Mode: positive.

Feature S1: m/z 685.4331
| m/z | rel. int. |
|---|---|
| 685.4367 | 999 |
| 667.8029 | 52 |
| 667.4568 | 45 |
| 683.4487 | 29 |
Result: Ion formula probably C42H63NaO4P+. Another ion of the same compound would help confirm this. Elutes at 11.8 min.

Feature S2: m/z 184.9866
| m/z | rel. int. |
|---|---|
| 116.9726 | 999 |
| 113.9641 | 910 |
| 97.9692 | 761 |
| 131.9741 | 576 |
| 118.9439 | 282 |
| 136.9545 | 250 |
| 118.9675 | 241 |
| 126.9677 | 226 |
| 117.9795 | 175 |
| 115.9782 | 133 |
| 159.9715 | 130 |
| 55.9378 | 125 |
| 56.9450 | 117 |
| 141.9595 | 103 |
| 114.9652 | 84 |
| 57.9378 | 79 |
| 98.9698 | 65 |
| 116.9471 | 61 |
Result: Likely inorganic or metal-containing ion. A better scan would help confirm this. Estimated probability 0.62. Elutes at 13.3 min.

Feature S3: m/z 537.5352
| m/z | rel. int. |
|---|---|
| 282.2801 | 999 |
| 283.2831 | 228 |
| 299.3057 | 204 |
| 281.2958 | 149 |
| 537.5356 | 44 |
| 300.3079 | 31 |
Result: Tentatively N-[2-(hexadecanoylamino)ethyl]hexadecanamide, CCCCCCCCCCCCCCCC(=O)NCCNC(=O)CCCCCCCCCCCCCCC or a related isomer (C34H68N2O2, [M+H]+). Class: Fatty Acyls. Estimated probability 0.68. Elutes at 12.0 min.
Candidates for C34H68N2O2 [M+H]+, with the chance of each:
  N-[2-(hexadecanoylamino)ethyl]hexadecanamide, CCCCCCCCCCCCCCCC(=O)NCCNC(=O)CCCCCCCCCCCCCCC: 0.68
  not listed: 0.32

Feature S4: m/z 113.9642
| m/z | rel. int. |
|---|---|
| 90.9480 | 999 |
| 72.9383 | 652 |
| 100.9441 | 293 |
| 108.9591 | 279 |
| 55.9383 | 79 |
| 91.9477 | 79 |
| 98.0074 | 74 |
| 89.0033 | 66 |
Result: Likely inorganic or metal-containing ion. Estimated probability 0.80. Elutes at 13.3 min.

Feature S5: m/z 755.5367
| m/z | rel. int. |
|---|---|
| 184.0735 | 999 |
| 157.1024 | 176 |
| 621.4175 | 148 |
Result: Ion formula probably C41H76N2O8P+. Estimated probability 0.54. Elutes at 9.9 min.

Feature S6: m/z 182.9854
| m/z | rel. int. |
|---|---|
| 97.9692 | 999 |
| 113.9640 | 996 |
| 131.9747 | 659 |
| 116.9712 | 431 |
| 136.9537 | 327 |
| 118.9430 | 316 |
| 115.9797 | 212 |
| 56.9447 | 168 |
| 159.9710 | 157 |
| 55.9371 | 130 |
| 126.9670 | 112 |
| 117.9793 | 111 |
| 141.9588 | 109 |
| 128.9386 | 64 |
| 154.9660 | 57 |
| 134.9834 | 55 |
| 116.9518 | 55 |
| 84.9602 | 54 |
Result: Likely inorganic or metal-containing ion. Estimated probability 0.80. Elutes at 13.3 min.

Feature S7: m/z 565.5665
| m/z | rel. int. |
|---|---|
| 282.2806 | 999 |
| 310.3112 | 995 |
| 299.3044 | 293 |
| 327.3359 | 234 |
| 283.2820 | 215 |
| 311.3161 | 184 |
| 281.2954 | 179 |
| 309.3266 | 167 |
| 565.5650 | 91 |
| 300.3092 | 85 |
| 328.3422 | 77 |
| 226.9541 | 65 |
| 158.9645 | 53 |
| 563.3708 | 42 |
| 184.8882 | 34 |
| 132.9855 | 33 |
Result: Tentatively N-[2-(hexadecanoylamino)ethyl]octadecanamide, CCCCCCCCCCCCCCCCCC(=O)NCCNC(=O)CCCCCCCCCCCCCCC or a related isomer (C36H72N2O2, [M+H]+). Estimated probability 0.65. Elutes at 13.1 min.
Candidates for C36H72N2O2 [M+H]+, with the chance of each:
  N-[2-(hexadecanoylamino)ethyl]octadecanamide, CCCCCCCCCCCCCCCCCC(=O)NCCNC(=O)CCCCCCCCCCCCCCC: 0.65
  not listed: 0.35

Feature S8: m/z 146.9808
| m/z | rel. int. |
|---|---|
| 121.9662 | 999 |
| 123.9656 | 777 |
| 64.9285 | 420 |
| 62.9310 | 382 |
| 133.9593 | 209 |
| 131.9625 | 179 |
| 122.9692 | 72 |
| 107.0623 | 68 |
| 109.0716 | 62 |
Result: Likely inorganic or metal-containing ion. Estimated probability 0.80. Elutes at 13.2 min.

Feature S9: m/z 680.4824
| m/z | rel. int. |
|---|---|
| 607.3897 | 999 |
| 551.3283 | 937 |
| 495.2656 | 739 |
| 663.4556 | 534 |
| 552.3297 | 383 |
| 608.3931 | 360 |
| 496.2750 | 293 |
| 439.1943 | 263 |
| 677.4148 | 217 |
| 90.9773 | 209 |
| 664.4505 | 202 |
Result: Losses from the precursor: NH3 to 663.4556. Assigned ions: 607.3897 C38H56O4P+, 551.3283 C34H48O4P+. Ion formula probably C42H67NO4P+. Estimated probability 0.74. Elutes at 11.8 min.

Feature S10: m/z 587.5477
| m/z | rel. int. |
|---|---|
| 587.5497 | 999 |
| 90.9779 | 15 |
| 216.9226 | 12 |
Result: Ion formula probably C36H72N2NaO2+. Another ion of the same compound would help confirm this. Elutes at 13.0 min.

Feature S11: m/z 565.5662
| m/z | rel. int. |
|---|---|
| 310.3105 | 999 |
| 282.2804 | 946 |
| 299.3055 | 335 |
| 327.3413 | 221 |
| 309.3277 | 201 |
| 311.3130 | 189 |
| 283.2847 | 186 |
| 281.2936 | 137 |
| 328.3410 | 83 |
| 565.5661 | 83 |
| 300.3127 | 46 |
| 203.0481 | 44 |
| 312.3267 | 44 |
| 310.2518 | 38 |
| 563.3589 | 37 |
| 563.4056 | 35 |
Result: Tentatively N-[2-(hexadecanoylamino)ethyl]octadecanamide, CCCCCCCCCCCCCCCCCC(=O)NCCNC(=O)CCCCCCCCCCCCCCC or a related isomer (C36H72N2O2, [M+H]+). Class: Fatty Acyls. Estimated probability 0.52. Elutes at 10.2 min.
Candidates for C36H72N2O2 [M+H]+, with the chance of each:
  N-[2-(hexadecanoylamino)ethyl]octadecanamide, CCCCCCCCCCCCCCCCCC(=O)NCCNC(=O)CCCCCCCCCCCCCCC: 0.43
  not listed: 0.57

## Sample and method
Mass spectrometer: maXis
Run details: run type: blank; method: C18 RP-UHPLC, maXis Impact, positive LC-MS/MS
Title: GFOP - Food - Plate13 complex
